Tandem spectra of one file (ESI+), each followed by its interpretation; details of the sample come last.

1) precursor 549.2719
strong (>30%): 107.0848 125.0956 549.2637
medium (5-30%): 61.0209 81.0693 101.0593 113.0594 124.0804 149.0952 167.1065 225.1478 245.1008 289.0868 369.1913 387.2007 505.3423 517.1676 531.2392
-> By mass alone: 167.1065 C10H15O2+, 149.0952 C10H13O+, 125.0956 C8H13O+, 113.0594 C6H9O2+, 107.0848 C8H11+, 101.0593 C5H9O2+, 81.0693 C6H9+. tR 5.7 min.

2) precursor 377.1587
strong (>30%): 249.0750 [C13H13O5+] 377.1571 [precursor]
medium (5-30%): 321.0953 [C16H17O7+ (C4H8 lost)] 359.1474 [C20H23O6+ (H2O lost)]
weak (<5%): 93.0694 [C7H9+] 169.0125 [C7H5O5+] 182.1527 259.0586 [C14H11O5+] 275.0895 [C15H15O5+] 277.0691 [C14H13O6+] 279.0831 299.1282 303.0868 303.1272 317.1395 341.1374 [C20H21O5+ (2 H2O lost)] 345.1369 345.2142
-> Likely formula C20H24O7 ([M+H]+, ion C20H25O7+). (p = 0.73). tR 6.1 min.

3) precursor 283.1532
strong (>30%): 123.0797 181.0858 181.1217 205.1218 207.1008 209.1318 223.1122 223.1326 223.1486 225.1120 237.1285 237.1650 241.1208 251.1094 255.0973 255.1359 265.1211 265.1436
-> Likely formula C15H22O5 ([M+H]+, ion C15H23O5+). tR 6.0 min.

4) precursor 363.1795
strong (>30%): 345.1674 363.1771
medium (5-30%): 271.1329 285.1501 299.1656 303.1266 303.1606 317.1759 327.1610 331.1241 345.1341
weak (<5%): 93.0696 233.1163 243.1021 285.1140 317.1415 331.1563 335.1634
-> Likely formula C20H26O6 ([M+H]+, ion C20H27O6+). tR 6.4 min.

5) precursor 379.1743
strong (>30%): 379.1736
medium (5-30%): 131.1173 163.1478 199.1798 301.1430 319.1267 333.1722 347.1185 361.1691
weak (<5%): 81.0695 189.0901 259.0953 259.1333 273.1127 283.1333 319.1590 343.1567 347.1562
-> Ion formula C20H27O7+; adduct and structure open. tR 6.0 min.

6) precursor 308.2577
strong (>30%): 170.1168 [C9H16NO2+] 172.1325 [C9H18NO2+] 238.1792 [C14H24NO2+ (C5H10 lost)] 240.1949 [C14H26NO2+ (C5H8 lost)] 248.1268 308.2569 [precursor]
medium (5-30%): 69.0694 [C5H9+] 104.0699 [C4H10NO2+] 116.0699 [C5H10NO2+] 143.0848 [C11H11+] 184.1325 [C10H18NO2+] 203.1058 248.0908 262.1468 272.1998 276.0862 276.1227 290.1407
-> Tentative composition C19H34NO2+. (p = 0.85). tR 6.1 min.

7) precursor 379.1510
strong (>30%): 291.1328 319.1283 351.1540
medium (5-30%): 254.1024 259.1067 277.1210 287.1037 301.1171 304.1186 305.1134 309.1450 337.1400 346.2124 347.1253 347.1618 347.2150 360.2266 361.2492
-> Precursor loses CO to 351.1540, C2H4O2 to 319.1283. tR 5.3 min.

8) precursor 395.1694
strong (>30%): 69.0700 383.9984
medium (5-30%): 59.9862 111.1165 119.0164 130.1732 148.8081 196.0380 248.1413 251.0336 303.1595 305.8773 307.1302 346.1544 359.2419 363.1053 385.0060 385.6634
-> Tentative composition C20H27O8+. This ion alone may not settle the call. tR 6.0 min.

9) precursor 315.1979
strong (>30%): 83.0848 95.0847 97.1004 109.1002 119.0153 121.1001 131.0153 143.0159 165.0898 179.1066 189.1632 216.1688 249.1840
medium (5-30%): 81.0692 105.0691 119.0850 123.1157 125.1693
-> Candidate ion formulas, none certain: C17H31O3S+ (score 0.18, explains 79%). By mass alone: 123.1157 C9H15+, 121.1001 C9H13+, 109.1002 C8H13+, 105.0691 C8H9+, 97.1004 C7H13+, 95.0847 C7H11+, 83.0848 C6H11+, 81.0692 C6H9+. tR 5.3 min.

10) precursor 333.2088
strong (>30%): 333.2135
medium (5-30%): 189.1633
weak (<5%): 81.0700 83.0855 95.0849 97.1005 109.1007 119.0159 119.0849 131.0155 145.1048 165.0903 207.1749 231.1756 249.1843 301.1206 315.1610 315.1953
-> Candidate ion formulas, none certain: C17H33O4S+ (score 0.39, explains 66%). By mass alone: 119.0849 C9H11+, 109.1007 C8H13+, 97.1005 C7H13+, 95.0849 C7H11+, 83.0855 C6H11+, 81.0700 C6H9+. tR 5.2 min.

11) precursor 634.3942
strong (>30%): 616.3820 [C35H54NO8+ (H2O lost)]
medium (5-30%): 172.0595 [C7H10NO4+] 548.3198 [C30H46NO8+ (C5H10O lost)] 598.3712 [C35H52NO7+ (2 H2O lost)] 634.4016
weak (<5%): 111.9185 120.0578 133.1010 135.1165 145.0996 147.0293 152.8549 190.0715 215.1073 397.9069 399.2122 571.1773 616.2924
-> Likely formula C35H55NO9 ([M+H]+, ion C35H56NO9+). (p = 0.84). tR 6.3 min.

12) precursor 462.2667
strong (>30%): 319.2424 337.2512 [C24H33O+]
medium (5-30%): 59.0502 86.1002 109.0317 [C3H9O2S+] 122.1207 126.0217 [C2H8NO3S+] 208.0632 [C7H14NO4S+] 220.9034 227.1436 227.1798 241.1946 [C18H25+] 318.7955
-> Tentative composition C26H40NO4S+. (p = 0.68). tR 6.3 min.

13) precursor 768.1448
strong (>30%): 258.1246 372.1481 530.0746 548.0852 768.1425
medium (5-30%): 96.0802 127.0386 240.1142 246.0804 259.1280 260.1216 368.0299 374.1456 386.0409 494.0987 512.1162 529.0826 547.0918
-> By mass alone: 127.0386 C6H7O3+, 96.0802 C6H10N+. tR 6.3 min.

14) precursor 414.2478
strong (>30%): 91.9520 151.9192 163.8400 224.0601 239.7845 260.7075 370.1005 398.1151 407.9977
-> Tentative composition C21H36NO7+. This scan alone may not settle the call. tR 6.3 min.

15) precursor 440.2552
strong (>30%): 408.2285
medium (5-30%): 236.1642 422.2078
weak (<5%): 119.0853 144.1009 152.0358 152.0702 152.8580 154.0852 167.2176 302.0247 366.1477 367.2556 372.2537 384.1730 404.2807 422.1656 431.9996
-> Candidate ion formulas, none certain: C23H39NO5P+ (score 0.48, explains 46%). Precursor loses CH4O to 408.2285. tR 5.7 min.

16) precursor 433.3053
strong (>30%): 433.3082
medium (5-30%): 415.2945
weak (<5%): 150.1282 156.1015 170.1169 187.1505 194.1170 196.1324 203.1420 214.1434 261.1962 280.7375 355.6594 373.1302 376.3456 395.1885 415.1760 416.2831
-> Candidate ion formulas, none certain: C25H41N2O4+ (score 0.94, explains 54%). Top candidate: [M+H]+ of C25H40N2O4. Under C25H41N2O4+: fragments: 415.2945 C25H39N2O3+, 214.1434 C11H20NO3+, 203.1420 C14H19O+, 196.1324 C11H18NO2+, 194.1170 C11H16NO2+, 170.1169 C9H16NO2+, 156.1015 C8H14NO2+. Precursor loses H2O to 415.2945. tR 5.8 min.

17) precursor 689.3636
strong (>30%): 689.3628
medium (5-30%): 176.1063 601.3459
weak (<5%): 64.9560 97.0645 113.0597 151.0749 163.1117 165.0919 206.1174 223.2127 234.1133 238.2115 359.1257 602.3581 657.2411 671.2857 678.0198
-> By mass alone: 151.0749 C9H11O2+, 97.0645 C6H9O+. tR 5.7 min.

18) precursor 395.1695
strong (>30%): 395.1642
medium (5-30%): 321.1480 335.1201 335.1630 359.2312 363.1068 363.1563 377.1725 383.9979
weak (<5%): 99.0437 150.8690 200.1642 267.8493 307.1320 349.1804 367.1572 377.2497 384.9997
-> By mass alone: 99.0437 C5H7O2+. tR 5.3 min.

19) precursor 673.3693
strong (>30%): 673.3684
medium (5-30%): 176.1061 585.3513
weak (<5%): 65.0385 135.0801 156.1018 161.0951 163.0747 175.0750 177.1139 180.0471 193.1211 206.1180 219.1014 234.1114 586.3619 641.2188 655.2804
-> By mass alone: 135.0801 C9H11O+, 65.0385 C5H5+. tR 6.1 min.

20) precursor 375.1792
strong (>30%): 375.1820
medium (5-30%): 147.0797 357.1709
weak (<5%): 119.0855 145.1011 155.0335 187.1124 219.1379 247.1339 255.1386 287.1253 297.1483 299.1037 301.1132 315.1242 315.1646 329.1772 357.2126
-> By mass alone: 155.0335 C7H7O4+, 145.1011 C11H13+, 119.0855 C9H11+. tR 6.4 min.

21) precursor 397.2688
strong (>30%): 297.2523 [C17H33N2O2+] 397.2676 [precursor]
medium (5-30%): 279.2418 [C17H31N2O+] 379.2590
weak (<5%): 63.0337 65.0379 [C5H5+] 68.0194 78.9384 87.9589 109.0645 [C7H9O+] 125.8602 152.0325 238.7904 252.0485 333.1459 359.2418 365.0486 384.0009
-> Tentative composition C21H37N2O5+. This scan alone may not settle the call. (p = 0.74). tR 5.4 min.

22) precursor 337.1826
strong (>30%): 337.1821 [precursor]
medium (5-30%): 277.1613 [C17H25OS+ (C2H4O2 lost)] 295.1714 [C17H27O2S+ (C2H2O lost)]
weak (<5%): 105.0694 [C8H9+] 117.0363 [C5H9OS+] 125.0952 [C8H13O+] 129.0363 [C6H9OS+] 129.0691 137.0410 [C8H9S+] 143.0848 [C11H11+] 145.1004 [C11H13+] 151.0569 [C9H11S+] 165.0731 171.1160 [C13H15+] 183.1163 189.1254 205.1040 309.1518
-> Tentative composition C19H29O3S+. (p = 0.82). tR 5.2 min.

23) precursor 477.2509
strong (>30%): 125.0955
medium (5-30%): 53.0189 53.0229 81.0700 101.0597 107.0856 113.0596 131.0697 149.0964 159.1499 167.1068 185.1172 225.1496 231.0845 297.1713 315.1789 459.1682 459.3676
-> By mass alone: 131.0697 C6H11O3+, 125.0955 C8H13O+, 113.0596 C6H9O2+, 107.0856 C8H11+, 101.0597 C5H9O2+, 81.0700 C6H9+. tR 5.4 min.

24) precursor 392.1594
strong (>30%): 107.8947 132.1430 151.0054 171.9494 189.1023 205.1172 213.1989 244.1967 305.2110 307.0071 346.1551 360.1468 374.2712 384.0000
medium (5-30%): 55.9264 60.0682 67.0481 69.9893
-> Ion formula C22H22N3O4+; adduct and structure open. This scan alone may not settle the call. tR 6.0 min.

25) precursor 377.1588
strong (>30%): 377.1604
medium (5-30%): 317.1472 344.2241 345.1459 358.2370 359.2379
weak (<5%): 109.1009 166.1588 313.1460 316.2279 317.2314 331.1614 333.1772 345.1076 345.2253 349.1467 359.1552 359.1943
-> By mass alone: 166.1588 C11H20N+, 109.1009 C8H13+. tR 5.2 min.

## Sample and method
Source given for the study: environmental samples
MS platform: LTQ Orbitrap Elite
Sample metadata: setting: coastal pier, diel sampling; material: seawater dissolved organic matter; method: positive mode DDA LC-MS/MS, LTQ Orbitrap Elite; extract: PPL solid-phase extraction
Project: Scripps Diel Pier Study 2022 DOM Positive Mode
